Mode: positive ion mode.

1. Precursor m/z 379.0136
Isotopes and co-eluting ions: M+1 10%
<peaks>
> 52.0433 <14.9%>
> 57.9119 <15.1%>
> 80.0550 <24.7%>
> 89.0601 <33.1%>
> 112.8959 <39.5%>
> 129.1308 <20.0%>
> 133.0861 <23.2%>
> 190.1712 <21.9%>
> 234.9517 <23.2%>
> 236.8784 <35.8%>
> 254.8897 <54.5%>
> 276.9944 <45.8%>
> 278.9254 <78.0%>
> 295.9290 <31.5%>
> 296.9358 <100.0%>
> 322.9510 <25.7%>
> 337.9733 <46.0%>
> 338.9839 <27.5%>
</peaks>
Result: Likely inorganic or metal-containing ion. Retention time: 43.6 min. Energy setting: 30.

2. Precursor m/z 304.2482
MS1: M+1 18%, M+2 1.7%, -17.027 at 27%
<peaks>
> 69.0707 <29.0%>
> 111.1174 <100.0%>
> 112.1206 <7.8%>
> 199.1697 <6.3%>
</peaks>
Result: [M+NH4]+ of C16H30O4, probably 2,2,4-Trimethyl-1,3-pentadienol diisobutyrate, CC(C)C(=O)OCC(C)(C)C(OC(=O)C(C)C)C(C)C. Retention time: 43.7 min. Energy setting: 30.
Ranked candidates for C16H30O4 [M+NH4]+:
  2,2,4-Trimethyl-1,3-pentadienol diisobutyrate, CC(C)C(=O)OCC(C)(C)C(OC(=O)C(C)C)C(C)C: 0.87
  (3-butanoyloxy-2,2,4-trimethylpentyl) butanoate, CCCC(=O)OCC(C)(C)C(OC(=O)CCC)C(C)C: 0.04
  other: 0.09
Assigned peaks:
  199.1697 = C12H23O2+ loss of C4H11NO2
  111.1174 = C8H15+ loss of C8H19NO4
  69.0707 = C5H9+

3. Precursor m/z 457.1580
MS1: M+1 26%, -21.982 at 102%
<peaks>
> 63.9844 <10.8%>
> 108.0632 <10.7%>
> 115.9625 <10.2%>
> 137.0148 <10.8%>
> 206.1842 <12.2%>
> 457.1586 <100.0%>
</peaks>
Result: The ion is C21H26N2NaO8+. Another ion of the same compound would help confirm this. Retention time: 43.7 min. Energy setting: 30.

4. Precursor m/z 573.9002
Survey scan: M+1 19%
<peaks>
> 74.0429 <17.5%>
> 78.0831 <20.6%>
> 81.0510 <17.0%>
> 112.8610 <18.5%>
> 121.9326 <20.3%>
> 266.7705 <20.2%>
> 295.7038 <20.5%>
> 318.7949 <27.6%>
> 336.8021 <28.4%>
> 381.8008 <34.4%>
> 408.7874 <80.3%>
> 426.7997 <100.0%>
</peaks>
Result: Likely inorganic or metal-containing ion. Retention time: 43.7 min. Energy setting: 30.

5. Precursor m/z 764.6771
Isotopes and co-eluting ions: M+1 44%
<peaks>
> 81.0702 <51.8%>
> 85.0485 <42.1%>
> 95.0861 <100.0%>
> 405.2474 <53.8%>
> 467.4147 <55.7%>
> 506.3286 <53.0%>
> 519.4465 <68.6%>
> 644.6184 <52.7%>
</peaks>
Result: Best ion formula, uncertain: C47H90NO6+. Retention time: 43.7 min. Energy setting: 30.

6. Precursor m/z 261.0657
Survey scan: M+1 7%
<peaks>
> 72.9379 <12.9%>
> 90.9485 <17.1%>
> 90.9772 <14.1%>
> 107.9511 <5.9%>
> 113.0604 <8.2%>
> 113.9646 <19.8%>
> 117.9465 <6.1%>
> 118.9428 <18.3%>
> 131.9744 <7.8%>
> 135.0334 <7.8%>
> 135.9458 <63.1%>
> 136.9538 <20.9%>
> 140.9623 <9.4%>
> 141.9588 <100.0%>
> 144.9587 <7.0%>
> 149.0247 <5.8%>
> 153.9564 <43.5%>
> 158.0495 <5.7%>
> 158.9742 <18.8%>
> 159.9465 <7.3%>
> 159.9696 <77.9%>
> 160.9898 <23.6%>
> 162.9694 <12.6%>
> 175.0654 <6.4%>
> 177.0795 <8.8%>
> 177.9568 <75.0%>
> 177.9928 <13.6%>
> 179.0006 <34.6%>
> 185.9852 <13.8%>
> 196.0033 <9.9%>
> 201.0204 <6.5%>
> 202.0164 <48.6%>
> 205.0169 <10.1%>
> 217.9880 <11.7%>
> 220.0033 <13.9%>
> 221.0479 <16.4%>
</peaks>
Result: Probably not a sample metabolite as such: iron adduct ion, FeC9H19NO4+. Retention time: 43.8 min. Energy setting: 30.

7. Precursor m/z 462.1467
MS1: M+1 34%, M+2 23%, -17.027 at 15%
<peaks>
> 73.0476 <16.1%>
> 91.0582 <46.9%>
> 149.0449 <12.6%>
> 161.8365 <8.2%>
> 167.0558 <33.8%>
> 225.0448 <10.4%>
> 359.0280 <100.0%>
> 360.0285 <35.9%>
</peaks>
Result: Likely siloxane background ion. Retention time: 43.8 min. Energy setting: 30.

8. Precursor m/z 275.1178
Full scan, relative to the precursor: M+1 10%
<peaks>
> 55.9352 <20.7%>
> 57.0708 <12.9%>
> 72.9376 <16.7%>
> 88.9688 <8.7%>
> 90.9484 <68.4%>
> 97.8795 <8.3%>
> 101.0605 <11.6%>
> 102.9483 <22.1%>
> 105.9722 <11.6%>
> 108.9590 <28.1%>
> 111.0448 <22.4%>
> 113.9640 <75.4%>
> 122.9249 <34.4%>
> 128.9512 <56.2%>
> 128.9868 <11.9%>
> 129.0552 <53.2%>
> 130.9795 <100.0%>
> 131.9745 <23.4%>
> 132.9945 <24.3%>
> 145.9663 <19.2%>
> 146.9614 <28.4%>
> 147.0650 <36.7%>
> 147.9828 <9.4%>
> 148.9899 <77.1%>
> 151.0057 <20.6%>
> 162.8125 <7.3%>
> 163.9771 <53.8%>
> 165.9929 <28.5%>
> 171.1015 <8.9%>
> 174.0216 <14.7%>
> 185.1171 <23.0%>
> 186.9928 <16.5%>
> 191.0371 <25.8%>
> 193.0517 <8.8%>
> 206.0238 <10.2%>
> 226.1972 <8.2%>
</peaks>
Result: Probably not a sample metabolite as such: iron adduct ion, FeC11H25NO3+. Retention time: 43.9 min. Energy setting: 30.

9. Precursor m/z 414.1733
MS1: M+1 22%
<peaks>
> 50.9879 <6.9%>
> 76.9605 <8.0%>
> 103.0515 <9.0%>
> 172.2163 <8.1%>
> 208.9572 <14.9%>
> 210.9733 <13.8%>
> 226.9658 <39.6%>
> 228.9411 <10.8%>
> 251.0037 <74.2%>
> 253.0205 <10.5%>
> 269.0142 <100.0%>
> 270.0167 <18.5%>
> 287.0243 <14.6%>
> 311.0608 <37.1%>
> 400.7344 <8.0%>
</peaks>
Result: Probably not a sample metabolite as such: iron adduct ion, FeC16H38O6S+. Retention time: 43.9 min. Energy setting: 30.

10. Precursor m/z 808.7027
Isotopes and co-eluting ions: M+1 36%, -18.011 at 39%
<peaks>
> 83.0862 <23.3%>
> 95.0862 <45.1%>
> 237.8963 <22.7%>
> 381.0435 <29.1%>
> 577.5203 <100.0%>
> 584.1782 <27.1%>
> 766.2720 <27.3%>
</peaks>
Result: No confident formula. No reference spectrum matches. Retention time: 43.9 min. Energy setting: 30.

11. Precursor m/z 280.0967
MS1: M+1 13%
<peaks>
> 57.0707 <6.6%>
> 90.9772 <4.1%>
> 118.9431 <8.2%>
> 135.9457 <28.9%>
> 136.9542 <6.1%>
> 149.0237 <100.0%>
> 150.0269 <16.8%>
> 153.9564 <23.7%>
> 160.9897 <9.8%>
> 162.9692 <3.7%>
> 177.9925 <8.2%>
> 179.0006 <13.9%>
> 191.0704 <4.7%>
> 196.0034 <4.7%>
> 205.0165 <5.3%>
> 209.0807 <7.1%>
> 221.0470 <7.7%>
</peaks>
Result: Candidate ion formulas, none certain: C17H14NO3+ (score 0.33, explains 26%). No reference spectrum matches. Retention time: 43.9 min. Energy setting: 30.

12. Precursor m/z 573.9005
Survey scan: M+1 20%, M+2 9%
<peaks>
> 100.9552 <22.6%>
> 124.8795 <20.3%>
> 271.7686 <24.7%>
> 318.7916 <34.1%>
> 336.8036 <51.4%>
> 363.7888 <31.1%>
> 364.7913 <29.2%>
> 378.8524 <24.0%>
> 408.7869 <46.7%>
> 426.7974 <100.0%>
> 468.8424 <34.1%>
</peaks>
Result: Likely inorganic or metal-containing ion. Retention time: 44.0 min. Energy setting: 30.

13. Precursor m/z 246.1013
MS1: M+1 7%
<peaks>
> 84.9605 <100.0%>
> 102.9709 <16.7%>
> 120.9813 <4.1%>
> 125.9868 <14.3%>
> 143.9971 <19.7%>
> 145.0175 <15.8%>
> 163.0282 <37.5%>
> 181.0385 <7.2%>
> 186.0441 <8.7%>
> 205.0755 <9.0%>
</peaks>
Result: Probably not a sample metabolite as such: calcium adduct ion, CaC9H20NO4+. Retention time: 44.0 min. Energy setting: 30.

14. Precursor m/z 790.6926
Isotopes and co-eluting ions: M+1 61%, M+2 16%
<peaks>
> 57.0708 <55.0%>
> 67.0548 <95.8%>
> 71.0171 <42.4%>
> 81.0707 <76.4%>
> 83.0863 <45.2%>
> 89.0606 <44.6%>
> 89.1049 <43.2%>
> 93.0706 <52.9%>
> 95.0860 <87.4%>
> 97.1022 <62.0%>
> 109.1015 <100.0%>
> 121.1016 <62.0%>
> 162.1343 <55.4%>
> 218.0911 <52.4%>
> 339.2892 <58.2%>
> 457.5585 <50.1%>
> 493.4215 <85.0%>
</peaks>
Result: Best ion formula, uncertain: C49H92NO6+. Retention time: 44.0 min. Energy setting: 30.
Assigned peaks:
  121.1016 = C9H13+
  109.1015 = C8H13+
  97.1022 = C7H13+
  95.0860 = C7H11+
  93.0706 = C7H9+
  83.0863 = C6H11+
  81.0707 = C6H9+
  67.0548 = C5H7+
  57.0708 = C4H9+

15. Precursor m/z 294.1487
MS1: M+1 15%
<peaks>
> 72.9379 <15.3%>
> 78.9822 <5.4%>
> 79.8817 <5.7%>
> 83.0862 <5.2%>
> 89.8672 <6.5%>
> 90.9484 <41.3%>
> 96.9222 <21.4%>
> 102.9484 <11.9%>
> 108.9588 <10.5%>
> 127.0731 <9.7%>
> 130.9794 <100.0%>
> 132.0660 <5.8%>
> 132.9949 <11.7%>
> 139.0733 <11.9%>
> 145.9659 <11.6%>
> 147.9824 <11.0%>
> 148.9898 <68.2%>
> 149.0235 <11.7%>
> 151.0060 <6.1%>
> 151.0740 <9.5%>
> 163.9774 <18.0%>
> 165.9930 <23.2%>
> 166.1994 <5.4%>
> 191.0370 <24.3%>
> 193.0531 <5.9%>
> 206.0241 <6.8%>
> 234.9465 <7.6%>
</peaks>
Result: Probably not a sample metabolite as such: iron adduct ion, FeC12H30O4+. This scan alone may not settle the call. Retention time: 44.1 min. Energy setting: 30.

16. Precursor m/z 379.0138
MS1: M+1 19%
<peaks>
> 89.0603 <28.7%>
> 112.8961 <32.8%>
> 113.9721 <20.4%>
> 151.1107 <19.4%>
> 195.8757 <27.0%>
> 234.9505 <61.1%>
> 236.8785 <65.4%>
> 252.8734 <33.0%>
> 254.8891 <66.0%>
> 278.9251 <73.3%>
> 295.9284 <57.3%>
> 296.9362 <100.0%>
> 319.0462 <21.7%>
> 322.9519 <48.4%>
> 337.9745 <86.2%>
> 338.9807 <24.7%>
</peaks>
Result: Likely inorganic or metal-containing ion. Retention time: 44.2 min. Energy setting: 30.

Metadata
Source given for the study: Reticulitermes speratus
Instrument: Q Exactive
Sample: isolate: WMC_MT552; organism: Reticulitermes speratus; tissue: Worker midgut content
Accession: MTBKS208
